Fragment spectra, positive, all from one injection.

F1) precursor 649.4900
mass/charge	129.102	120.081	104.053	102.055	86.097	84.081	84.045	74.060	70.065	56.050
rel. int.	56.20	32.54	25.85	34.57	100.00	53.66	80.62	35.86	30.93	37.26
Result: Fragments with one fitting formula: 129.102 C6H13N2O+, 120.081 C8H10N+, 102.055 C4H8NO2+, 86.097 C5H12N+, 84.081 C5H10N+, 84.045 C4H6NO+, 74.060 C3H8NO+, 70.065 C4H8N+, 56.050 C3H6N+. Possible markers: 120.081 (phenylalanine immonium), 86.097 (leucine or isoleucine immonium), 84.081 (lysine or pipecolate immonium). RT 4.1 min.

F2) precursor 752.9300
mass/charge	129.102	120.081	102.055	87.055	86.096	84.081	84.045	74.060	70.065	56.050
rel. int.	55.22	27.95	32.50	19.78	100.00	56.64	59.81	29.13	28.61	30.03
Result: Fragments with one fitting formula: 129.102 C6H13N2O+, 120.081 C8H10N+, 102.055 C4H8NO2+, 87.055 C3H7N2O+, 86.096 C5H12N+, 84.081 C5H10N+, 84.045 C4H6NO+, 74.060 C3H8NO+, 70.065 C4H8N+, 56.050 C3H6N+. Possible markers: 120.081 (phenylalanine immonium), 86.096 (leucine or isoleucine immonium), 84.081 (lysine or pipecolate immonium). RT 4.1 min.

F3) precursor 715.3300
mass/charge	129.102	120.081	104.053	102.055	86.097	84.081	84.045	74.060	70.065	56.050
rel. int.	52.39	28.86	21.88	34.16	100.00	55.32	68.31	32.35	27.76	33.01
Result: Fragments with one fitting formula: 129.102 C6H13N2O+, 120.081 C8H10N+, 102.055 C4H8NO2+, 86.097 C5H12N+, 84.081 C5H10N+, 84.045 C4H6NO+, 74.060 C3H8NO+, 70.065 C4H8N+, 56.050 C3H6N+. Possible markers: 120.081 (phenylalanine immonium), 86.097 (leucine or isoleucine immonium), 84.081 (lysine or pipecolate immonium). RT 4.0 min.

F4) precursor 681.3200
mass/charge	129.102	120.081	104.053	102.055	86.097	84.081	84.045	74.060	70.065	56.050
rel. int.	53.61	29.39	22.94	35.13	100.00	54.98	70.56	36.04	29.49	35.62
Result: Tentative composition C32H46N6NaO9+. Another ion of the same compound would help confirm this. RT 4.0 min.
Assigned peaks: 56.050: C3H6N+ | 70.065: C4H8N+ | 74.060: C3H8NO+ | 84.045: C4H6NO+ | 84.081: C5H10N+ | 86.097: C5H12N+ | 102.055: C4H8NO2+ | 120.081: C8H10N+ | 129.102: C6H13N2O+

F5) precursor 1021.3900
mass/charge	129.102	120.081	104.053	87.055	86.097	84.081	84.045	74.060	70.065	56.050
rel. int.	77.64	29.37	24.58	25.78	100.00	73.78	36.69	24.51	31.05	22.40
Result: Fragments with one fitting formula: 129.102 C6H13N2O+, 120.081 C8H10N+, 87.055 C3H7N2O+, 86.097 C5H12N+, 84.081 C5H10N+, 84.045 C4H6NO+, 74.060 C3H8NO+, 70.065 C4H8N+, 56.050 C3H6N+. Possible markers: 120.081 (phenylalanine immonium), 86.097 (leucine or isoleucine immonium), 84.081 (lysine or pipecolate immonium). RT 4.0 min.

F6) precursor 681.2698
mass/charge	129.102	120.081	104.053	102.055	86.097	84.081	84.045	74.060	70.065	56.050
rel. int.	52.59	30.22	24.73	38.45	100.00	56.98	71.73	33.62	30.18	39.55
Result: Fragments with one fitting formula: 129.102 C6H13N2O+, 120.081 C8H10N+, 102.055 C4H8NO2+, 86.097 C5H12N+, 84.081 C5H10N+, 84.045 C4H6NO+, 74.060 C3H8NO+, 70.065 C4H8N+, 56.050 C3H6N+. Possible markers: 120.081 (phenylalanine immonium), 86.097 (leucine or isoleucine immonium), 84.081 (lysine or pipecolate immonium). Ranked ion formulas (unconfirmed): C33H41N6O8S+ 0.12. RT 4.0 min.

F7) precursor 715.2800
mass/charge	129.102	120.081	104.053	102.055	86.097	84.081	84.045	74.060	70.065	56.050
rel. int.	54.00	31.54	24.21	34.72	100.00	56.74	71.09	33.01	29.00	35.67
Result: Fragments with one fitting formula: 129.102 C6H13N2O+, 120.081 C8H10N+, 102.055 C4H8NO2+, 86.097 C5H12N+, 84.081 C5H10N+, 84.045 C4H6NO+, 74.060 C3H8NO+, 70.065 C4H8N+, 56.050 C3H6N+. Possible markers: 120.081 (phenylalanine immonium), 86.097 (leucine or isoleucine immonium), 84.081 (lysine or pipecolate immonium). RT 4.1 min.

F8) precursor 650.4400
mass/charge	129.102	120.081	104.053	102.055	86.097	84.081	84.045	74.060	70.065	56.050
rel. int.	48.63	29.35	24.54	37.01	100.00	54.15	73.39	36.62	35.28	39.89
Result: Fragments with one fitting formula: 129.102 C6H13N2O+, 120.081 C8H10N+, 102.055 C4H8NO2+, 86.097 C5H12N+, 84.081 C5H10N+, 84.045 C4H6NO+, 74.060 C3H8NO+, 70.065 C4H8N+, 56.050 C3H6N+. Possible markers: 120.081 (phenylalanine immonium), 86.097 (leucine or isoleucine immonium), 84.081 (lysine or pipecolate immonium). RT 4.0 min.

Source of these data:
Sample origin: Mus musculus
Acquired on: Q Exactive
Run details: method: reverse phase C18, positive ESI, Q Exactive; material: liver; extract: methanol-water (1:1)
Title: ABX 3D Mouse Plates 1-16
Keywords: 3DMouse
Accession: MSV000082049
